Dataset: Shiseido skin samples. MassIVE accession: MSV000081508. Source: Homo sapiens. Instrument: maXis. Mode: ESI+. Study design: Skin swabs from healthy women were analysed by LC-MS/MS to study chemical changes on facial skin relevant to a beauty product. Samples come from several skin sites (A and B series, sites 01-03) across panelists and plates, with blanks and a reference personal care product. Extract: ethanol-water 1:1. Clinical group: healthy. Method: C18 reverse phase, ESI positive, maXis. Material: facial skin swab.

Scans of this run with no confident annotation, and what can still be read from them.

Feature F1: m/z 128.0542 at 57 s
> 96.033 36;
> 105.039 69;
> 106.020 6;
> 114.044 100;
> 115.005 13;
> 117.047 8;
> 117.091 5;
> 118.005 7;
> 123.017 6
Tentative composition C6H10NS+. A better scan would help confirm this. Some main peaks are unassigned, so the spectrum may be mixed.

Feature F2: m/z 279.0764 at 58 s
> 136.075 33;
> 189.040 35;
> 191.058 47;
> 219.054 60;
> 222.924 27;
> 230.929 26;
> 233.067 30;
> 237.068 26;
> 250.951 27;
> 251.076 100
Mass differences fit C2H4O2 to 219.054.

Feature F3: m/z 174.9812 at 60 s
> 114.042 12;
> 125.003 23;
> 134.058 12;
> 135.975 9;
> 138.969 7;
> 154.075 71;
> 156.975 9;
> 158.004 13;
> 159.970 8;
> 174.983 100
Reads as inorganic or metal-containing ion. A better scan would help confirm this.

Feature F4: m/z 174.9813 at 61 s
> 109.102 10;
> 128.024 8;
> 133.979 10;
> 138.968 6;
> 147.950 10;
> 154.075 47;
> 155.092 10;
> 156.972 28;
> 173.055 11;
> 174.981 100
Reads as inorganic or metal-containing ion. A better scan would help confirm this.

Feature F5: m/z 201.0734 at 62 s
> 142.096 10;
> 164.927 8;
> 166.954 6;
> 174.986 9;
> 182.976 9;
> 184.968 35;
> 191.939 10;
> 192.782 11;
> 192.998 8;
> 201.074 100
Reads as inorganic or metal-containing ion. A better scan would help confirm this.

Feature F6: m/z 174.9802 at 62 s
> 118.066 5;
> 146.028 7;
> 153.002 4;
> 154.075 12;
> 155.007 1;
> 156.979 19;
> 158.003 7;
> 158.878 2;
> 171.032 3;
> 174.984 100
Reads as inorganic or metal-containing ion. A better scan would help confirm this.

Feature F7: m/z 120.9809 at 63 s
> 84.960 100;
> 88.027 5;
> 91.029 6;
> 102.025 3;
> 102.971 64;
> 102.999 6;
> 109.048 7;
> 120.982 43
Mass differences fit H2O to 102.971, 2 H2O to 84.960.

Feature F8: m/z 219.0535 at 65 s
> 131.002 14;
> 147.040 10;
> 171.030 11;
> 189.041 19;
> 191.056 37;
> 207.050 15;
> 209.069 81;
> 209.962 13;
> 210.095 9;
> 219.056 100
Likely calcium adduct ion: CaC7H15O5+. A better scan would help confirm this.

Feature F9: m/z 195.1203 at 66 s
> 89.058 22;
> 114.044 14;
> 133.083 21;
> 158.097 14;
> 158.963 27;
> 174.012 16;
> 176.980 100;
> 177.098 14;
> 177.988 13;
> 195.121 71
Tentative composition C11H16NO2+. What was isolated is the M+1 isotope of that ion.

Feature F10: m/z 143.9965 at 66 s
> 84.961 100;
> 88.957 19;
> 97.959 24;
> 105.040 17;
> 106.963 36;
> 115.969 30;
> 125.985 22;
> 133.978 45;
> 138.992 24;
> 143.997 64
Reads as inorganic or metal-containing ion.

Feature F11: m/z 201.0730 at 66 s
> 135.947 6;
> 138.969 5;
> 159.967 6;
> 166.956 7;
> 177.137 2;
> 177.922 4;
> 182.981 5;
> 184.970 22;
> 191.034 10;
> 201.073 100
Reads as inorganic or metal-containing ion. A better scan would help confirm this.

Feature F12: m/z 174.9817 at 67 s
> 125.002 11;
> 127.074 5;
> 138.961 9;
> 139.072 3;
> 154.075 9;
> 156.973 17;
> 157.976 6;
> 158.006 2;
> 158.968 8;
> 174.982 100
Reads as inorganic or metal-containing ion. A better scan would help confirm this.

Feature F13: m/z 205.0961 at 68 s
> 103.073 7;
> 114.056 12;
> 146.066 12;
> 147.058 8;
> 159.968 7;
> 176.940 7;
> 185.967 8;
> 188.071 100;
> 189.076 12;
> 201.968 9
Tentatively Tryptophan, NC(Cc1c[nH]c2ccccc12)C(=O)O (C11H12N2O2, [M+H]+). A better scan would help confirm this.
Fragment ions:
188.071 = C11H10NO2+ loss of NH3
114.056 = C5H8NO2+ loss of C6H5N
Ranked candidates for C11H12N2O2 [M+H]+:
Tryptophan, NC(Cc1c[nH]c2ccccc12)C(=O)O: 56%
2-(1H-indol-3-ylmethylamino)acetic acid, O=C(O)CNCc1c[nH]c2ccccc12: 14%
not listed: 30%

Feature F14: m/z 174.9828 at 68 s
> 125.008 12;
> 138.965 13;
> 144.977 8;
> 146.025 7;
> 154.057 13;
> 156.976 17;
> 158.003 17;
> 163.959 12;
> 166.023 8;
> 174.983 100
Reads as inorganic or metal-containing ion. A better scan would help confirm this.

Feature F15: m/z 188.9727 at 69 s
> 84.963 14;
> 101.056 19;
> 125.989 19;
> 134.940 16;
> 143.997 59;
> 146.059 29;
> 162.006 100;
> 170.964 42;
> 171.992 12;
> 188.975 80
Reads as inorganic or metal-containing ion. A better scan would help confirm this.

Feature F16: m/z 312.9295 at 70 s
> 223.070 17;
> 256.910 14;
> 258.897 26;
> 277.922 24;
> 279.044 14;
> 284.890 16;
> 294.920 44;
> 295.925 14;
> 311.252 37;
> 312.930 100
Reads as inorganic or metal-containing ion. A better scan would help confirm this.

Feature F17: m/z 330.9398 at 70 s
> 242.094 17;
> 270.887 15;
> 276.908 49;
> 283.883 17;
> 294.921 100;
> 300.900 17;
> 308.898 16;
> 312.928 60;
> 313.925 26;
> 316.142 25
Mass differences fit H2O to 312.928, 2 H2O to 294.921, 3 H2O to 276.908.

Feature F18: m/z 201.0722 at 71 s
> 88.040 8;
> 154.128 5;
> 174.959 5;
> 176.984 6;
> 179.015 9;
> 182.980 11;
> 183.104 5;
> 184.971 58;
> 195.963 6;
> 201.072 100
Reads as inorganic or metal-containing ion. A better scan would help confirm this.

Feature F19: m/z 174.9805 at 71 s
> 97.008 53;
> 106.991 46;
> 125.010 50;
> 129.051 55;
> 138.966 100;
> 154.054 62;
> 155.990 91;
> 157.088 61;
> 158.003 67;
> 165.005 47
Reads as inorganic or metal-containing ion. A better scan would help confirm this.

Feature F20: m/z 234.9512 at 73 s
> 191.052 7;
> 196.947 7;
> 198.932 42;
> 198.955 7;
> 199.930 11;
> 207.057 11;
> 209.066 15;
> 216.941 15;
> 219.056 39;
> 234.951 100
Reads as inorganic or metal-containing ion. A better scan would help confirm this.

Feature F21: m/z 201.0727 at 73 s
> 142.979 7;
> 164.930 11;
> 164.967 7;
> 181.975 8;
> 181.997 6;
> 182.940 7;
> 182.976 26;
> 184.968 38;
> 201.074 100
Reads as inorganic or metal-containing ion. A better scan would help confirm this.

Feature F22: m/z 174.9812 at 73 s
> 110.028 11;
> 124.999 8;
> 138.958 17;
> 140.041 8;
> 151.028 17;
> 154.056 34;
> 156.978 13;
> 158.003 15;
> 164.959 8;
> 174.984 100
Reads as inorganic or metal-containing ion. A better scan would help confirm this.

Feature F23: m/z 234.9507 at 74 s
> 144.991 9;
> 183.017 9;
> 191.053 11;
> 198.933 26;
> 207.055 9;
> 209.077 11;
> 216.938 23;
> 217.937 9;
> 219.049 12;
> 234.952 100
Reads as inorganic or metal-containing ion. A better scan would help confirm this.

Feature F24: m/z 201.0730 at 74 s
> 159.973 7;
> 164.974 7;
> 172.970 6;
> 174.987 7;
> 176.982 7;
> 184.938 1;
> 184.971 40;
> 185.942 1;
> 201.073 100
Reads as inorganic or metal-containing ion. A better scan would help confirm this.

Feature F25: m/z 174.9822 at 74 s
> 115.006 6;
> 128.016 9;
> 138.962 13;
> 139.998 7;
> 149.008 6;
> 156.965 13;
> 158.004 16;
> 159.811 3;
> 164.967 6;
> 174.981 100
Reads as inorganic or metal-containing ion. A better scan would help confirm this.

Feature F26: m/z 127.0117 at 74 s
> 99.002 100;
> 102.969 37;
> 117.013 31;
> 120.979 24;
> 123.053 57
Reads as inorganic or metal-containing ion. A better scan would help confirm this.

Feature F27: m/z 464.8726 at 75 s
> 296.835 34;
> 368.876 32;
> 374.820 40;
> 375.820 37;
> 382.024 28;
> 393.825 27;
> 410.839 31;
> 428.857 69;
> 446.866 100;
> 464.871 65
Mass differences fit 3 H2O to 410.839.

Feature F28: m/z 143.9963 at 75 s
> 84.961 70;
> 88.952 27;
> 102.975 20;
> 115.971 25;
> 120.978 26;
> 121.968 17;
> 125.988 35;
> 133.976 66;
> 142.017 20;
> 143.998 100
Reads as inorganic or metal-containing ion.

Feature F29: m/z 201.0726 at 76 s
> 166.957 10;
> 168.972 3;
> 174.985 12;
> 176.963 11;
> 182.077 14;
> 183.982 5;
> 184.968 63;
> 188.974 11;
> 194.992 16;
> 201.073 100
Reads as inorganic or metal-containing ion. A better scan would help confirm this.

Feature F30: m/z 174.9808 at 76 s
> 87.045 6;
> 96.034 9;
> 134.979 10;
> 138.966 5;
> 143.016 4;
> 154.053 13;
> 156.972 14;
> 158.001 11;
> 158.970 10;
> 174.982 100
Reads as inorganic or metal-containing ion. A better scan would help confirm this.

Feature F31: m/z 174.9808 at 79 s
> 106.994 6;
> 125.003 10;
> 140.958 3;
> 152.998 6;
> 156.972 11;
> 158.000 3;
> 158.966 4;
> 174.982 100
Reads as inorganic or metal-containing ion. A better scan would help confirm this.

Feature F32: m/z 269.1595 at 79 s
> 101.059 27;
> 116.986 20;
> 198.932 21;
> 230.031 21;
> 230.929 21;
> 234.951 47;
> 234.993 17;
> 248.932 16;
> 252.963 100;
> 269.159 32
Tentative composition C11H25O7+. A better scan would help confirm this. Some main peaks are unassigned, so the spectrum may be mixed.

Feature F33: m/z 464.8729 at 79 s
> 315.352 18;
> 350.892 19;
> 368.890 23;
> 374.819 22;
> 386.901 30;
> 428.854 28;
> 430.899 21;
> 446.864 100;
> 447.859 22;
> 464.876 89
Mass differences fit H2O to 446.864, 2 H2O to 428.854.

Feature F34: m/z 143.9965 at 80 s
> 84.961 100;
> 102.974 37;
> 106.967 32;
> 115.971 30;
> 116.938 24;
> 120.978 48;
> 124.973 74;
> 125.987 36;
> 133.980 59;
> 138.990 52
Reads as inorganic or metal-containing ion.
